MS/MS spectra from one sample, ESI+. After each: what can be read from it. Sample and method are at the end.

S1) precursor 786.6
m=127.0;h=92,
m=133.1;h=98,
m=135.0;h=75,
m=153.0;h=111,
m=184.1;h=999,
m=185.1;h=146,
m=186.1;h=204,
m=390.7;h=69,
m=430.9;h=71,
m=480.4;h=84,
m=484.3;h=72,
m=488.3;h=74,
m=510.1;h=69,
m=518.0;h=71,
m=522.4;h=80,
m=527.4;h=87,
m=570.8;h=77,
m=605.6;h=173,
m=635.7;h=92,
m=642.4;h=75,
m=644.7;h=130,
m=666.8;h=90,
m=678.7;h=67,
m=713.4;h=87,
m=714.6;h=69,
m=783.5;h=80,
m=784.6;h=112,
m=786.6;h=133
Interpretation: Best ion formula, uncertain: C44H85NO8P+. Likely class: Glycerophospholipids. (p = 0.74). Retention time: 7.3 min.

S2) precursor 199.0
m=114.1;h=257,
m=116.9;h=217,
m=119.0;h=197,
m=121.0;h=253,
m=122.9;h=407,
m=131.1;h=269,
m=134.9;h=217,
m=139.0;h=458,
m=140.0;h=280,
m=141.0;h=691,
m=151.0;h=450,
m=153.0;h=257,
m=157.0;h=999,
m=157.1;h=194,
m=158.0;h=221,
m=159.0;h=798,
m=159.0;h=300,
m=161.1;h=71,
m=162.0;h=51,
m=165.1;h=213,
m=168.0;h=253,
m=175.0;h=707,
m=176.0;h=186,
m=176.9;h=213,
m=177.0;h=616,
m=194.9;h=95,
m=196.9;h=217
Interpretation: Likely inorganic or metal-containing ion. (p = 0.80). Retention time: 7.4 min.

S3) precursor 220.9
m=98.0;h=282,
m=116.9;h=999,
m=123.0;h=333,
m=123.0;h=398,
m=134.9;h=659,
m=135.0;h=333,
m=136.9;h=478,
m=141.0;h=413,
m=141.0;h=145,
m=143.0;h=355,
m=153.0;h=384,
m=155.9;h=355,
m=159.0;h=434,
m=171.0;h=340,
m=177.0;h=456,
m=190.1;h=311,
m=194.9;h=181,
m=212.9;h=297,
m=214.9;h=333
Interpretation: Likely inorganic or metal-containing ion. (p = 0.65). Retention time: 7.5 min.

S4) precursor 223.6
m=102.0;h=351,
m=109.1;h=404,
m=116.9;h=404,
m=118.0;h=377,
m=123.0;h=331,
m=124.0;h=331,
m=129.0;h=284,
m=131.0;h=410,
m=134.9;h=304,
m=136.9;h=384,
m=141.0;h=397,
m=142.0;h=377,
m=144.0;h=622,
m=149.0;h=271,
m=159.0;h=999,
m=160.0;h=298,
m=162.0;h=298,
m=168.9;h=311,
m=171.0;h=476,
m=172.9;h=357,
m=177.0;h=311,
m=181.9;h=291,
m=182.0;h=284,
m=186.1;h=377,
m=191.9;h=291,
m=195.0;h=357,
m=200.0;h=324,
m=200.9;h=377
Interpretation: Likely inorganic or metal-containing ion. (p = 0.65). Retention time: 7.5 min.

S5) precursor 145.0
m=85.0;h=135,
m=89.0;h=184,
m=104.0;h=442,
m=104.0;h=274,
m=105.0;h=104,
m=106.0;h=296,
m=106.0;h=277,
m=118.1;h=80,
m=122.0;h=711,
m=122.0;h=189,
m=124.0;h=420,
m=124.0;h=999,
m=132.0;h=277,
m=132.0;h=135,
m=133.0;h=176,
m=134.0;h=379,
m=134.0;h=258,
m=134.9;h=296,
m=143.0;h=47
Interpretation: Likely inorganic or metal-containing ion. (p = 0.65). Retention time: 7.6 min.

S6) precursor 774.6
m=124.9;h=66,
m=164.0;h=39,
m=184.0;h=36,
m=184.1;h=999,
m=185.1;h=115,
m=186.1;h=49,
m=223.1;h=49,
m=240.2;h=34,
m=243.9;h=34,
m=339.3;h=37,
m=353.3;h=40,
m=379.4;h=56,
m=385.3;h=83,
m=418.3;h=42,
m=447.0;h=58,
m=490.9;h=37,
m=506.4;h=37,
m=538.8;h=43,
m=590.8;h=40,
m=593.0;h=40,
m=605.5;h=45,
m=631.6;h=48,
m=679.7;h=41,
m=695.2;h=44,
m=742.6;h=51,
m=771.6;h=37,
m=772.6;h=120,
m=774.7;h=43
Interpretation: Likely formula C44H88NO7P ([M+H]+, ion C44H89NO7P+). Likely class: Glycerophospholipids. (p = 0.74). Retention time: 7.6 min.

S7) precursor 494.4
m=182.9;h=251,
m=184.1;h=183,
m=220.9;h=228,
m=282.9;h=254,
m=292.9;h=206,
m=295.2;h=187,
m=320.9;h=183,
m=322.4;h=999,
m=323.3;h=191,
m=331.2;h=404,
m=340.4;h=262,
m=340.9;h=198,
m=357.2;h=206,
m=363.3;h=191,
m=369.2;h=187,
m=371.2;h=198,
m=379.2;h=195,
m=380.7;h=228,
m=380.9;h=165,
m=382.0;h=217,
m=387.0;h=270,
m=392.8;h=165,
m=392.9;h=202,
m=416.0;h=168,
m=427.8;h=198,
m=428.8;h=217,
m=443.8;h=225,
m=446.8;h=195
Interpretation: The ion is C25H53NO6P+. A better scan would help confirm this. Retention time: 7.6 min.

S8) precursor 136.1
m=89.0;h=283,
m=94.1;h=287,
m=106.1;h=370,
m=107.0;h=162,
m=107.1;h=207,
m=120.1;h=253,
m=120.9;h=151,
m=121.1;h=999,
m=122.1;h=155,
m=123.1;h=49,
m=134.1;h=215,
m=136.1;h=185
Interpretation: The ion is C9H14N+. A better scan would help confirm this. Retention time: 7.7 min.

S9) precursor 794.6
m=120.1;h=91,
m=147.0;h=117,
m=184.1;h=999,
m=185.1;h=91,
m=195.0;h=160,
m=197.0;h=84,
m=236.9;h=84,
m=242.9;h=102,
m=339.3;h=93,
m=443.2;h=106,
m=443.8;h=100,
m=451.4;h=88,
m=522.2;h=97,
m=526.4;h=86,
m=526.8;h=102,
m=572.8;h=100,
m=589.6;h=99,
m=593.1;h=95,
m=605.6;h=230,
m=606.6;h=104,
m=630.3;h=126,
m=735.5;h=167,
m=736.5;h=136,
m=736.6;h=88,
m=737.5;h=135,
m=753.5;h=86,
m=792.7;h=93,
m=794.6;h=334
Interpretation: A weak lead: PC O-38:5, C46H84NO7P, [M+H]+. A better scan would help confirm this. (p = 0.66). Retention time: 7.8 min.

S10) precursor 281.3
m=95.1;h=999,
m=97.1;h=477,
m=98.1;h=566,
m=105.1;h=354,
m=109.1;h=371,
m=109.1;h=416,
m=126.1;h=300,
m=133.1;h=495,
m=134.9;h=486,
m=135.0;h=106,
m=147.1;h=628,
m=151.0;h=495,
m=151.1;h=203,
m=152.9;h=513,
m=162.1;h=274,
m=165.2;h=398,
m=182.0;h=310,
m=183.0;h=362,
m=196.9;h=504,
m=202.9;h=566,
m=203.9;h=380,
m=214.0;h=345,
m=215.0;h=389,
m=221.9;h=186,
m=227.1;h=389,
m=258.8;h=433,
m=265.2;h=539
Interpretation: Best ion formula, uncertain: C18H33O2+. A better scan would help confirm this. Retention time: 7.8 min.

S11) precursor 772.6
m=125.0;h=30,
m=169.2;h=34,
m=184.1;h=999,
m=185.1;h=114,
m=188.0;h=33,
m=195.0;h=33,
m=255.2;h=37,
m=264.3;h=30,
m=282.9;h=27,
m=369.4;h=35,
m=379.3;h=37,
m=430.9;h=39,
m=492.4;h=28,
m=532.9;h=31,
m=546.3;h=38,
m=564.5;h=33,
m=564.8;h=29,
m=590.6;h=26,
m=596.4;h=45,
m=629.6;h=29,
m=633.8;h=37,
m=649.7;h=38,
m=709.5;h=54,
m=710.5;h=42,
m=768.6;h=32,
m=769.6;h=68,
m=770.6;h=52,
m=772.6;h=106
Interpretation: Likely formula C44H86NO7P ([M+H]+, ion C44H87NO7P+). (p = 0.74). Retention time: 7.8 min.

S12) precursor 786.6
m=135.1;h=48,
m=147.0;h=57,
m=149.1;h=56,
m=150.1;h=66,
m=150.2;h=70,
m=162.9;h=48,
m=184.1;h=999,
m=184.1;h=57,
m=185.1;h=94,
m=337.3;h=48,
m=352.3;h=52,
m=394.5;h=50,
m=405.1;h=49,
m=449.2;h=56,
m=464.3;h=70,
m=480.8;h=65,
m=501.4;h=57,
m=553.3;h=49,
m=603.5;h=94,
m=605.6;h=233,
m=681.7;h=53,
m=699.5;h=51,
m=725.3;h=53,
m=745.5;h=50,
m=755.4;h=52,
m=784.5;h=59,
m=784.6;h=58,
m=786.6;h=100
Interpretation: Best ion formula, uncertain: C44H85NO8P+. A better scan would help confirm this. (p = 0.80). Retention time: 7.9 min.

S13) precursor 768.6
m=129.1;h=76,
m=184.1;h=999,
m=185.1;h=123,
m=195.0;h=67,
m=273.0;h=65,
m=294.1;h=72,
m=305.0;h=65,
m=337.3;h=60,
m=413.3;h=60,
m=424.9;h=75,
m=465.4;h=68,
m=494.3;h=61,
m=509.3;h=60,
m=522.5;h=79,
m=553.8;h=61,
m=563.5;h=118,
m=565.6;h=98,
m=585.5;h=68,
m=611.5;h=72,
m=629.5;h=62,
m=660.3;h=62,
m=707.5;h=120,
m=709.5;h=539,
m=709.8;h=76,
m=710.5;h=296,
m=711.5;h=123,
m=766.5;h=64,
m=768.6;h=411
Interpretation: Best ion formula, uncertain: C44H83NO7P+. A better scan would help confirm this. Retention time: 8.1 min.

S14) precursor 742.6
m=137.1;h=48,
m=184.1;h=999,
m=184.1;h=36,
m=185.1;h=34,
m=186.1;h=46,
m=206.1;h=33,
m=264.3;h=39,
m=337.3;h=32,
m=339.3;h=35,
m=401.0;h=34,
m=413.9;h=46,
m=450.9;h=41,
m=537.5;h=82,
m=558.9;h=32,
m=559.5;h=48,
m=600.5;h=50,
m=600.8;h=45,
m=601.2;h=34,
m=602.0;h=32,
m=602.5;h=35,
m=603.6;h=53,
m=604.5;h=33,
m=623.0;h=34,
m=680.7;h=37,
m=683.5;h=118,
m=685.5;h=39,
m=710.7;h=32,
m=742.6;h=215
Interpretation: Best ion formula, uncertain: C42H81NO7P+. A better scan would help confirm this. (p = 0.69). Retention time: 8.1 min.

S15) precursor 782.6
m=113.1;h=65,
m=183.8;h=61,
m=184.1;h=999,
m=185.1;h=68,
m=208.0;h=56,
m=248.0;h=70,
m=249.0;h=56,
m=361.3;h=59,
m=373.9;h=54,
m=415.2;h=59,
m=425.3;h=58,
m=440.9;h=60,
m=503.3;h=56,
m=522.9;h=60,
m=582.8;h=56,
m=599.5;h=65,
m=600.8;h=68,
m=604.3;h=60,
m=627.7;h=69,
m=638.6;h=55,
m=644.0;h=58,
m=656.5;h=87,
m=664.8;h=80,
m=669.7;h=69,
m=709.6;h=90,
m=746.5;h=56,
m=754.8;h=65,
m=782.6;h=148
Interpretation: A weak lead: PC 36:4, C44H80NO8P, [M+H]+. A better scan would help confirm this. (p = 0.67). Retention time: 8.1 min.

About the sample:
Species: Homo sapiens
Instrument: maXis
Study design: Longitudinal sputum samples from cystic fibrosis patients were profiled by untargeted LC-MS/MS to see how the sputum metabolome changes through pulmonary exacerbation, treatment and stable periods. The design also examines patient-to-patient variation, including one patient followed over several exacerbations.
Method: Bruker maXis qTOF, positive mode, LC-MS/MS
Clinical group: cystic fibrosis
Extract: ethyl acetate then methanol
Material: sputum
Dataset: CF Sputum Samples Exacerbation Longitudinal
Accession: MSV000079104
